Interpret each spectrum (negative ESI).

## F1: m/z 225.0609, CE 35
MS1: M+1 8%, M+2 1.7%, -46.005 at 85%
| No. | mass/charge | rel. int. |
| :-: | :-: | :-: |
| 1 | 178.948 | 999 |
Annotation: Ion formula probably C7H13O8-. This ion alone may not settle the call. Some main peaks are unassigned, so the spectrum may be mixed. RT 33.4 min.

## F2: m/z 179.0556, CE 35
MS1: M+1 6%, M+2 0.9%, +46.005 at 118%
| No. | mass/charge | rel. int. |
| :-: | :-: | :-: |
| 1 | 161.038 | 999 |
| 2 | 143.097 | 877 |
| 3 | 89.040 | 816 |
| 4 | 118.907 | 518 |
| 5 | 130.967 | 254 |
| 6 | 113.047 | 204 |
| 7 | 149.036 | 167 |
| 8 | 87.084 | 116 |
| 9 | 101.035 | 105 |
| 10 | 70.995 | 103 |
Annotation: Ion formula probably C6H11O6-. A better scan would help confirm this. Some main peaks are unassigned, so the spectrum may be mixed. RT 33.4 min.

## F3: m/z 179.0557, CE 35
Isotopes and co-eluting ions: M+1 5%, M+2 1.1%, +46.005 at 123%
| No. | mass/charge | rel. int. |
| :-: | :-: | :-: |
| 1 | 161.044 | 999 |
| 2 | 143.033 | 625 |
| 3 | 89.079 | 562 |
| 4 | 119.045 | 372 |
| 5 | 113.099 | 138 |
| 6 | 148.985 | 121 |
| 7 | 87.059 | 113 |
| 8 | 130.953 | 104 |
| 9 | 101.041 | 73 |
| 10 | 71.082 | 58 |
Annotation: Ion formula probably C6H11O6-. This ion alone may not settle the call. RT 33.7 min.

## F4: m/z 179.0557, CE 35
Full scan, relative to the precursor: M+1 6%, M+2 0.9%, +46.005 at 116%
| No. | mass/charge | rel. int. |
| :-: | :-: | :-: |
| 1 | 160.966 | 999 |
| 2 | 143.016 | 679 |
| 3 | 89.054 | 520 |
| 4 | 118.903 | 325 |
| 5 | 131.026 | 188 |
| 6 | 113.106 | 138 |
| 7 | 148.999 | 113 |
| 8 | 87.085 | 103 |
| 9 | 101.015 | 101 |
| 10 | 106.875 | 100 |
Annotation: Ion formula probably C6H11O6-. This ion alone may not settle the call. Some main peaks are unassigned, so the spectrum may be mixed. RT 33.7 min.

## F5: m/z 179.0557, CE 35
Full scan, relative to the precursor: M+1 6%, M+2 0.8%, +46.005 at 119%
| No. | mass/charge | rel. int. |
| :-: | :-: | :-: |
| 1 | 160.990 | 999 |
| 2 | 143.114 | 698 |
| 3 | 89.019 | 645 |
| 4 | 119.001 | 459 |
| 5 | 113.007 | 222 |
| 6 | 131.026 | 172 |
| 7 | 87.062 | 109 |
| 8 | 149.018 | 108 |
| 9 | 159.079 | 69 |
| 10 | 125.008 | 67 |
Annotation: Ion formula probably C6H11O6-. This ion alone may not settle the call. Some main peaks are unassigned, so the spectrum may be mixed. RT 33.8 min.

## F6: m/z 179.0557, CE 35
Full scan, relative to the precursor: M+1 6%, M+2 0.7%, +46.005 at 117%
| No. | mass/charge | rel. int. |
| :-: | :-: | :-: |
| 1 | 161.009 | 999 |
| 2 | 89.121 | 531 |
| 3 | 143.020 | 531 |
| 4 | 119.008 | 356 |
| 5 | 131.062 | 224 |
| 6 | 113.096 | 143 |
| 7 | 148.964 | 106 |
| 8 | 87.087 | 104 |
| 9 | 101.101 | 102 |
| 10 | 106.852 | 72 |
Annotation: Ion formula probably C6H11O6-. This ion alone may not settle the call. Some main peaks are unassigned, so the spectrum may be mixed. RT 33.8 min.

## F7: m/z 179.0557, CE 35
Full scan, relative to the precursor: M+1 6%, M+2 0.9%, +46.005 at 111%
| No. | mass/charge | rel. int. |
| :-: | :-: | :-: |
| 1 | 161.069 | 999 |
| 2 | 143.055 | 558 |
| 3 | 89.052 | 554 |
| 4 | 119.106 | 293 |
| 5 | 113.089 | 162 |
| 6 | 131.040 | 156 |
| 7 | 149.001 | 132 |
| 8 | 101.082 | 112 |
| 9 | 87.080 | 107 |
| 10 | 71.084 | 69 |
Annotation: Ion formula probably C6H11O6-. This ion alone may not settle the call. Some main peaks are unassigned, so the spectrum may be mixed. RT 33.9 min.

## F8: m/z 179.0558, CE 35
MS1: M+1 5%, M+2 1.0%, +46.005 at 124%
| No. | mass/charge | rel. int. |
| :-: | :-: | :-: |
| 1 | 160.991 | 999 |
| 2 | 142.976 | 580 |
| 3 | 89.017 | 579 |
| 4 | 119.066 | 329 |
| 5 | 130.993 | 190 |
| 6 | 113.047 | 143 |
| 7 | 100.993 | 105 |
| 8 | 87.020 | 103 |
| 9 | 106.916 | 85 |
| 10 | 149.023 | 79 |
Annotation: Ion formula probably C6H11O6-. This ion alone may not settle the call. Some main peaks are unassigned, so the spectrum may be mixed. RT 33.9 min.

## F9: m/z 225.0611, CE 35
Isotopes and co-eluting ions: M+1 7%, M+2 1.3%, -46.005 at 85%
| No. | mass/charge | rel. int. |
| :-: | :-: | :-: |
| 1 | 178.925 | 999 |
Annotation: Ion formula probably C7H13O8-. A better scan would help confirm this. Some main peaks are unassigned, so the spectrum may be mixed. RT 33.9 min.

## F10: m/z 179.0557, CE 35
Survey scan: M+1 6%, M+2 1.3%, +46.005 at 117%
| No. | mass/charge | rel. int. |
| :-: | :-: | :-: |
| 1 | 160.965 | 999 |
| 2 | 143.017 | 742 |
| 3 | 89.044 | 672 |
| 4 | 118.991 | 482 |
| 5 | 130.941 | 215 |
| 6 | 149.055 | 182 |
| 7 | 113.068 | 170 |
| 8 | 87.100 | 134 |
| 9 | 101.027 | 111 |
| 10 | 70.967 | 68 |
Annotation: Ion formula probably C6H11O6-. This ion alone may not settle the call. Some main peaks are unassigned, so the spectrum may be mixed. RT 33.9 min.

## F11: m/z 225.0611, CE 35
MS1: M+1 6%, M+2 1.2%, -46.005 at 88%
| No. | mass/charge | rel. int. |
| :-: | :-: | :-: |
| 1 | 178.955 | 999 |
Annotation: Ion formula probably C7H13O8-. A better scan would help confirm this. Some main peaks are unassigned, so the spectrum may be mixed. RT 34.0 min.

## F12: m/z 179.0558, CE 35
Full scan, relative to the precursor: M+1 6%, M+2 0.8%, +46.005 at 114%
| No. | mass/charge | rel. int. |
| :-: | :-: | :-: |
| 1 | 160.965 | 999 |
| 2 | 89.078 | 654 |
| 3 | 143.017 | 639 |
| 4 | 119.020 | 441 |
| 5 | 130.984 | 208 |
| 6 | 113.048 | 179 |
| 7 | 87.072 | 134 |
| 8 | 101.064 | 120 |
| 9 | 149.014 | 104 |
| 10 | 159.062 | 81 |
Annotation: Ion formula probably C6H11O6-. This ion alone may not settle the call. Some main peaks are unassigned, so the spectrum may be mixed. RT 34.0 min.

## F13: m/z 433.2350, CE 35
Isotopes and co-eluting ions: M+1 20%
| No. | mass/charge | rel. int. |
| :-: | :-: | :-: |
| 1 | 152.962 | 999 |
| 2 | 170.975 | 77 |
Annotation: Ion formula probably C21H38O7P-. A better scan would help confirm this. Some main peaks are unassigned, so the spectrum may be mixed. RT 34.0 min.

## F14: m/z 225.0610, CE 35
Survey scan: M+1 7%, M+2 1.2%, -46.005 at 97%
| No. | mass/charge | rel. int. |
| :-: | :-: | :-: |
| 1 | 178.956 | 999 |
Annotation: Ion formula probably C7H13O8-. A better scan would help confirm this. Some main peaks are unassigned, so the spectrum may be mixed. RT 34.0 min.

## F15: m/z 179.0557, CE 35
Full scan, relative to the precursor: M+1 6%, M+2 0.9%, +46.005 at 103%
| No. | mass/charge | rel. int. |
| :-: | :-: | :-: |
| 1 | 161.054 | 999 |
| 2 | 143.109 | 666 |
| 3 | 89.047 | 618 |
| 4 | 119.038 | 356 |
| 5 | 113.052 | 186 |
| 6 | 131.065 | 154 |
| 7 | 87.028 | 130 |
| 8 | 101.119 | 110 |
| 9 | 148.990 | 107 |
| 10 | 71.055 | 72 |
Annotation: Ion formula probably C6H11O6-. This ion alone may not settle the call. Some main peaks are unassigned, so the spectrum may be mixed. RT 34.0 min.

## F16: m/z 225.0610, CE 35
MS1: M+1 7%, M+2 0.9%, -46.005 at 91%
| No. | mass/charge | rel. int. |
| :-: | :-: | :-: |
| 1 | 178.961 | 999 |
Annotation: Ion formula probably C7H13O8-. A better scan would help confirm this. Some main peaks are unassigned, so the spectrum may be mixed. RT 34.0 min.

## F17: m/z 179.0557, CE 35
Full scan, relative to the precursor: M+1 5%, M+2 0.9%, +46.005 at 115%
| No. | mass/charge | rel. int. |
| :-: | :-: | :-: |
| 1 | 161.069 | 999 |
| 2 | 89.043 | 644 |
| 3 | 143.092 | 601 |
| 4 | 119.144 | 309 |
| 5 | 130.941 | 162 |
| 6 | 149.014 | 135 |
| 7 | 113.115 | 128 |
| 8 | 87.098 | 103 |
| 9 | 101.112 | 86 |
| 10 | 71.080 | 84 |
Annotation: Ion formula probably C6H11O6-. This ion alone may not settle the call. Some main peaks are unassigned, so the spectrum may be mixed. RT 34.1 min.

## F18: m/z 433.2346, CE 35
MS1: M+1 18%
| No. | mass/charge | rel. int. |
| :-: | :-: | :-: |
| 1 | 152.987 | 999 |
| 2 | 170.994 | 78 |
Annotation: Ion formula probably C21H38O7P-. A better scan would help confirm this. Some main peaks are unassigned, so the spectrum may be mixed. RT 34.1 min.

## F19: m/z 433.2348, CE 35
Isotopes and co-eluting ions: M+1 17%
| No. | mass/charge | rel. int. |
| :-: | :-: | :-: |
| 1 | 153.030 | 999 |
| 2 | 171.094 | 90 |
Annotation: Ion formula probably C21H38O7P-. A better scan would help confirm this. Some main peaks are unassigned, so the spectrum may be mixed. RT 34.2 min.

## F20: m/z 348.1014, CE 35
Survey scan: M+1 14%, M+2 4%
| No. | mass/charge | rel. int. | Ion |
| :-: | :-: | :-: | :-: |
| 1 | 207.074 | 999 |  |
| 2 | 304.067 | 826 | C15H14NO4S- (CH4N2 lost) |
Annotation: [M-H]- of C16H19N3O4S; a weak lead is Ampicillin, CC1(C)SC2C(NC(=O)C(N)c3ccccc3)C(=O)N2C1C(=O)O or something close to it. A better scan would help confirm this. RT 34.2 min.
Structure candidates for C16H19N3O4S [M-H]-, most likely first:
- Ampicillin, CC1(C)SC2C(NC(=O)C(N)c3ccccc3)C(=O)N2C1C(=O)O, p=0.56
- CC1(C)SC2CN(NC(=O)Cc3ccccc3)C(=O)N2C1C(=O)O, p=0.06
- Penicillin T, CC1(C)SC2C(NC(=O)Cc3ccc(N)cc3)C(=O)N2C1C(=O)O, p=0.06
- cephradine, CC1=C(C(=O)O)N2C(=O)C(NC(=O)C(N)C3=CCC=CC3)C2SC1, p=0.04
- none of these, p=0.28

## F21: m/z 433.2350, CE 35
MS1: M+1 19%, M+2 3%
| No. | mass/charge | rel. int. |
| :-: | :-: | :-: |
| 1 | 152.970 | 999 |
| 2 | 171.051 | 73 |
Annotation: Ion formula probably C21H38O7P-. A better scan would help confirm this. Some main peaks are unassigned, so the spectrum may be mixed. RT 34.3 min.

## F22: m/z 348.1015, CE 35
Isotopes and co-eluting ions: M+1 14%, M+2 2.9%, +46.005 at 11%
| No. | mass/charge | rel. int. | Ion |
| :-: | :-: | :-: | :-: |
| 1 | 207.057 | 999 | C13H7N2O- |
| 2 | 304.138 | 852 |  |
| 3 | 303.350 | 142 |  |
Annotation: [M-H]- of C16H19N3O4S; a weak lead is Ampicillin, CC1(C)SC2C(NC(=O)C(N)c3ccccc3)C(=O)N2C1C(=O)O or something close to it. RT 34.5 min.
Structure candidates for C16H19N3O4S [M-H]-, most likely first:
- Ampicillin, CC1(C)SC2C(NC(=O)C(N)c3ccccc3)C(=O)N2C1C(=O)O, p=0.40
- none of these, p=0.60

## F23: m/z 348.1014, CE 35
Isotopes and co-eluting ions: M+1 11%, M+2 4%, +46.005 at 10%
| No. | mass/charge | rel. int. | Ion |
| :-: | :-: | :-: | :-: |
| 1 | 207.056 | 999 | C13H7N2O- |
| 2 | 303.967 | 934 |  |
Annotation: [M-H]- of C16H19N3O4S; a weak lead is Ampicillin, CC1(C)SC2C(NC(=O)C(N)c3ccccc3)C(=O)N2C1C(=O)O or something close to it. RT 34.5 min.
Structure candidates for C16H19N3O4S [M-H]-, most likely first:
- Ampicillin, CC1(C)SC2C(NC(=O)C(N)c3ccccc3)C(=O)N2C1C(=O)O, p=0.49
- none of these, p=0.51

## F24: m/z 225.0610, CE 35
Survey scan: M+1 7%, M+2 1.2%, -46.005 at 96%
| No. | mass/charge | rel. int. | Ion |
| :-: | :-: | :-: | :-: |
| 1 | 179.021 | 999 | C5H7O7- (C2H6O lost) |
Annotation: Ion formula probably C7H13O8-. A better scan would help confirm this. RT 35.0 min.

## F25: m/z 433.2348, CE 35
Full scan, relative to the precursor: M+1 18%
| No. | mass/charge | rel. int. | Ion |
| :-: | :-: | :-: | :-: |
| 1 | 152.995 | 999 | C3H6O5P- |
| 2 | 171.114 | 77 |  |
Annotation: Likely the lipid LPA 18:2 (C21H39O7P, [M-H]-). RT 35.0 min.

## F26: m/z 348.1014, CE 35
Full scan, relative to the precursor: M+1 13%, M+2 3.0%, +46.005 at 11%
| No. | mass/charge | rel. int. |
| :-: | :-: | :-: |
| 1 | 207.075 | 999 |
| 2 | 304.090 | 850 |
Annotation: Ion formula probably C16H18N3O4S-. A better scan would help confirm this. Some main peaks are unassigned, so the spectrum may be mixed. RT 35.1 min.

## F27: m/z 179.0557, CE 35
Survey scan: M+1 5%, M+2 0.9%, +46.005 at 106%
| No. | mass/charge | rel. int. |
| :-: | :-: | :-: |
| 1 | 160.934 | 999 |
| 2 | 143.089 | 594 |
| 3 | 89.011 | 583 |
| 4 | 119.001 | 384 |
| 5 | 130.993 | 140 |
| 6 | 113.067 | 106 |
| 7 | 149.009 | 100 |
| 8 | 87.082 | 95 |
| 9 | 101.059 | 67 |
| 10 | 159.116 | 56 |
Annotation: Ion formula probably C6H11O6-. This ion alone may not settle the call. Some main peaks are unassigned, so the spectrum may be mixed. RT 35.1 min.

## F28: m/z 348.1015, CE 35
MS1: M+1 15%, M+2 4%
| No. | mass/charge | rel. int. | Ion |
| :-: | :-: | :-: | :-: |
| 1 | 207.012 | 999 | C10H7O3S- |
| 2 | 304.058 | 791 |  |
Annotation: [M-H]- of C16H19N3O4S; a weak lead is Ampicillin, CC1(C)SC2C(NC(=O)C(N)c3ccccc3)C(=O)N2C1C(=O)O or something close to it. A better scan would help confirm this. RT 35.1 min.
Structure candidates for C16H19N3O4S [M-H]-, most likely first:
- Ampicillin, CC1(C)SC2C(NC(=O)C(N)c3ccccc3)C(=O)N2C1C(=O)O, p=0.68
- Penicillin T, CC1(C)SC2C(NC(=O)Cc3ccc(N)cc3)C(=O)N2C1C(=O)O, p=0.03
- none of these, p=0.29

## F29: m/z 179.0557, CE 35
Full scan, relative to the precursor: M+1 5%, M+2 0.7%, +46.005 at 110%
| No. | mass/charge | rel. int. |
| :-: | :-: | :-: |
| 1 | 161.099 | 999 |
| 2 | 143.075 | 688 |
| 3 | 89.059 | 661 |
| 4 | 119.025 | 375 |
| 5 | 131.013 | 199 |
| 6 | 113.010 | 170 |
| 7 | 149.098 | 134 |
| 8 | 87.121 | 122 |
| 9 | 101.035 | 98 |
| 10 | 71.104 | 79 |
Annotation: Ion formula probably C6H11O6-. This ion alone may not settle the call. Some main peaks are unassigned, so the spectrum may be mixed. RT 35.1 min.

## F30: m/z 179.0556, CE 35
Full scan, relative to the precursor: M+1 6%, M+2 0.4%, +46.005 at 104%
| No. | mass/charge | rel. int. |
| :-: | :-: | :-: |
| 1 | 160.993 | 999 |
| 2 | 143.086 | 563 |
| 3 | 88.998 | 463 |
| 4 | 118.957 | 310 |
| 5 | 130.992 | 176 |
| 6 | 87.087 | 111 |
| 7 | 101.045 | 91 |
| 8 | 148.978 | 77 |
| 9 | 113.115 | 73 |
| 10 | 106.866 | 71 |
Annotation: Ion formula probably C6H11O6-. This ion alone may not settle the call. Some main peaks are unassigned, so the spectrum may be mixed. RT 35.6 min.

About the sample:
Listed for the study as a whole: Jatropha curcas, blank sample
Acquired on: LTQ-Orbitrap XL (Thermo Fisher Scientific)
Sample metadata: dev stage: stage 3; organism: Jatropha curcas; tissue: fruit
Title: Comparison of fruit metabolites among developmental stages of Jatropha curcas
